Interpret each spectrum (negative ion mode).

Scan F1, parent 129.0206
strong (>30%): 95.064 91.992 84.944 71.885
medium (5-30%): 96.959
Reads as inorganic or metal-containing ion. The spectrum may be mixed. It comes off at 369 s. CE 53.

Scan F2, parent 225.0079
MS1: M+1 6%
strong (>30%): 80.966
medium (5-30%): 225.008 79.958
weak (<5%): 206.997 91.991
Formula candidates: C6H9O7S- (score 0.31, explains 83%). It comes off at 454 s. CE 53.

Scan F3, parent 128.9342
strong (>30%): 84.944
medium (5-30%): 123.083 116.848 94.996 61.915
Reads as inorganic or metal-containing ion. The spectrum may be mixed. It comes off at 368 s. CE 53.

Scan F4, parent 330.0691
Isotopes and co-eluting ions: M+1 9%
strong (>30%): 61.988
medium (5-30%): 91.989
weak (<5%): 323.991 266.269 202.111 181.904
Unassigned. It comes off at 445 s. CE 53.

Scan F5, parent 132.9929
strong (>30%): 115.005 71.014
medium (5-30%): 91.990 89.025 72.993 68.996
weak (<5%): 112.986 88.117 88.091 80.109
By mass alone: 71.014 C3H3O2-. The spectrum may be mixed. It comes off at 412 s. CE 53.

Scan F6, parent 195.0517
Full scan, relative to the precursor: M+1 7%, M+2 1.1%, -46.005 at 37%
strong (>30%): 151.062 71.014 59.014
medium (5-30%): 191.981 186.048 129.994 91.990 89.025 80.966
Formula candidates: C7H15O2S2- (score 0.36, explains 49%). Neutral losses: CO2 to 151.062. By mass alone: 151.062 C6H7N4O-, 71.014 C3H3O2-, 59.014 C2H3O2-. It comes off at 438 s. CE 53.

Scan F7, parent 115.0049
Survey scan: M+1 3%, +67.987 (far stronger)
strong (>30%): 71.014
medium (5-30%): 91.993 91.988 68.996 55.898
Neutral losses: CO2 to 71.014. By mass alone: 71.014 C3H3O2-. It comes off at 329 s. CE 53.

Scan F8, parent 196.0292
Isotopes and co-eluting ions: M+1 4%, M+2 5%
strong (>30%): 79.958
medium (5-30%): 196.030 [C5H10NO5S- precursor] 152.003 [C3H6NO4S-] 124.009 91.990 80.966 [HO3S-]
weak (<5%): 172.209 149.155 106.982 54.905
Ion C5H10NO5S-, likely [M-H]- of C5H11NO5S; structure open. It comes off at 441 s. CE 53.
Possible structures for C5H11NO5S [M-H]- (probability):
2-(2-hydroxypropanoylamino)ethanesulfonic acid, CC(O)C(=O)NCCS(=O)(=O)O (in silico) (0.23)
not listed (0.77)

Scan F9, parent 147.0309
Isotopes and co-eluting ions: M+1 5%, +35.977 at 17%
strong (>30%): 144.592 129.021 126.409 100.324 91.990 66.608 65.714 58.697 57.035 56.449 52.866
Best ion formula, uncertain: C5H7O5-. Much of the strong signal is not assigned to this ion. It comes off at 365 s. CE 53.

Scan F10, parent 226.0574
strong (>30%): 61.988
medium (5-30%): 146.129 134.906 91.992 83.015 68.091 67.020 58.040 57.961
Formula candidates: C6H12NO8- (score 0.09, explains 28%). It comes off at 375 s. CE 53.

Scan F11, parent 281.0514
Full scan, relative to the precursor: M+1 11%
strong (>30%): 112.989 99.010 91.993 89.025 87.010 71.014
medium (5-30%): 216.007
Best ion formula, uncertain: C9H13O10-. This scan alone may not settle the call. It comes off at 461 s. CE 53.

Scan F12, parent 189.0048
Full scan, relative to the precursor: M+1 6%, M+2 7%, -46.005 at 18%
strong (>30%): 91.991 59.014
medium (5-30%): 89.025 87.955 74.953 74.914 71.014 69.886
By mass alone: 71.014 C3H3O2-, 59.014 C2H3O2-. It comes off at 395 s. CE 53.

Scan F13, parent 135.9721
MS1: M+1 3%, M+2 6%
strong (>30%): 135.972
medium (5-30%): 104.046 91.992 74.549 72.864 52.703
Reads as inorganic or metal-containing ion. This scan alone may not settle the call. It comes off at 319 s. CE 53.

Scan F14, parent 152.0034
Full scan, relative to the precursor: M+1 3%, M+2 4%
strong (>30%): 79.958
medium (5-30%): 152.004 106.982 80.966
Reads as inorganic or metal-containing ion. It comes off at 454 s. CE 53.

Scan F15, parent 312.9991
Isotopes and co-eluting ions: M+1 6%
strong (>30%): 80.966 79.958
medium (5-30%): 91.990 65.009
Reads as inorganic or metal-containing ion. This scan alone may not settle the call. It comes off at 355 s. CE 53.

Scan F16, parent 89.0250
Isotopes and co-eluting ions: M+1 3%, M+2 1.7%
strong (>30%): 89.025 [C3H5O3- precursor]
weak (<5%): 87.009 86.027 72.993 [C2HO3-] 71.014 [C3H3O2-]
Ion C3H5O3-, likely [M-H]- of C3H6O3; structure open. It comes off at 457 s. CE 53.
Possible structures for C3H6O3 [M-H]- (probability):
Lactic acid, CC(O)C(=O)O (0.24)
1,1-dihydroxypropan-2-one, CC(=O)C(O)O (0.08)
Dihydroxyacetone, O=C(CO)CO (0.06)
prop-2-ene-1,1,2-triol, C=C(O)C(O)O (0.05)
3,3-dihydroxypropanal, O=CCC(O)O (0.04)
not listed (0.53)

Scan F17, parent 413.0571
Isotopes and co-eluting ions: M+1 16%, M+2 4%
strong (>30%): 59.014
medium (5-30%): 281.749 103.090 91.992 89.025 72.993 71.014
By mass alone: 89.025 C3H5O3-, 72.993 C2HO3-, 71.014 C3H3O2-, 59.014 C2H3O2-. It comes off at 431 s. CE 53.

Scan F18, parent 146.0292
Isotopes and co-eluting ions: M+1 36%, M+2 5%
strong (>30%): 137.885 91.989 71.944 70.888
Reads as inorganic or metal-containing ion. It comes off at 441 s. CE 53.

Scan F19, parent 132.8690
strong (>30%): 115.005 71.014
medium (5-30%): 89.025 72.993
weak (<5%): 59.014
No annotation. The spectrum may be mixed. It comes off at 323 s. CE 53.

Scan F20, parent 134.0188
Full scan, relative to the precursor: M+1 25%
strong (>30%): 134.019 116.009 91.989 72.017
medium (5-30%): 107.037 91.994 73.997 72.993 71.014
Best ion formula, uncertain: C5HN4O-. What was isolated is the M+1 isotope of that ion. It comes off at 448 s. CE 53.

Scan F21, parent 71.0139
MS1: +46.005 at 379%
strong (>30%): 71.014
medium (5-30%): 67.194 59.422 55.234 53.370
Best ion formula, uncertain: C3H3O2-. Possibly formed in the source. It comes off at 365 s. CE 53.

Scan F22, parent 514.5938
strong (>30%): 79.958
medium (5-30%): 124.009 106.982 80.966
Reads as inorganic or metal-containing ion. The spectrum may be mixed. It comes off at 415 s. CE 53.

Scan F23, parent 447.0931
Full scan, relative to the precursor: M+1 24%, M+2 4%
strong (>30%): 447.095 [C21H19O11- precursor] 165.021 65.003 [C4HO-] 63.024 [C5H3-]
medium (5-30%): 271.062 [C15H11O5-] 109.031 108.975 99.011 95.015 [C5H3O2-] 93.035 [C6H5O-] 83.014 [C4H3O2-] 71.014 [C3H3O2-] 65.040 [C5H5-] 59.014 [C2H3O2-]
Ion C21H19O11-, likely [M-H]- of C21H20O11; structure open. It comes off at 398 s. CE 53.
Possible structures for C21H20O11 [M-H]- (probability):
Naringenin 4'-O-glucuronide, O=C1CC(c2ccc(OC3OC(C(=O)O)C(O)C(O)C3O)cc2)Oc2cc(O)cc(O)c21 (0.19)
O=C1c2c(O)cc(O)cc2OCC1c1ccc(OC2OC(C(=O)O)C(O)C(O)C2O)cc1 (in silico) (0.03)
not listed (0.78)

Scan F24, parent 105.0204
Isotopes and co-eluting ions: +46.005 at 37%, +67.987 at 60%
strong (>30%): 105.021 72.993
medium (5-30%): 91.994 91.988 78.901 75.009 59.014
Neutral losses: CH2O to 75.009, CH4O to 72.993. By mass alone: 75.009 C2H3O3-, 72.993 C2HO3-, 59.014 C2H3O2-. It comes off at 408 s. CE 53.

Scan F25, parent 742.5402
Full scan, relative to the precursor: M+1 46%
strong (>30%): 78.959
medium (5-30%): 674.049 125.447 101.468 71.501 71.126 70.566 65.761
Best ion formula, uncertain: C41H77NO8P-. This scan alone may not settle the call. Much of the strong signal is not assigned to this ion. It comes off at 409 s. CE 53.

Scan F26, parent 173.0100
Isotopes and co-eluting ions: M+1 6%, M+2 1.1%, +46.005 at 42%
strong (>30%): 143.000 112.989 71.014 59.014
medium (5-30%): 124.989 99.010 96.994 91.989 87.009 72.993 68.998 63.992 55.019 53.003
Composition C6H5O6-; not identified further. It comes off at 424 s. CE 53.

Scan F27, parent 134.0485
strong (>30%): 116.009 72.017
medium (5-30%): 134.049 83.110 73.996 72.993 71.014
Unassigned. The spectrum may be mixed. It comes off at 333 s. CE 53.

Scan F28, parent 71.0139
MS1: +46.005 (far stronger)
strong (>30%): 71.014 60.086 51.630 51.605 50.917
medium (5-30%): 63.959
Composition C3H3O2-; not identified further. Much of the strong signal is not assigned to this ion. It comes off at 339 s. CE 53.

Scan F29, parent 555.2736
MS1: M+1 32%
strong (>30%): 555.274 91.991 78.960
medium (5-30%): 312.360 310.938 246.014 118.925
Formula candidates: C28H44O9P- (score 0.30, explains 65%). It comes off at 372 s. CE 53.

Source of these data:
Organism or sample type: Mus musculus
MS platform: Thermo Q Exactive Orbitrap
Run details: material: duodenum intestinal content; treatment: vehicle (saline); time: 4 h after injection; treatment group: Vehicle; chromatography: HILIC; Merck SeQuant ZIC-HILIC (150 x 2.1 mm, 5 µm)
Dataset: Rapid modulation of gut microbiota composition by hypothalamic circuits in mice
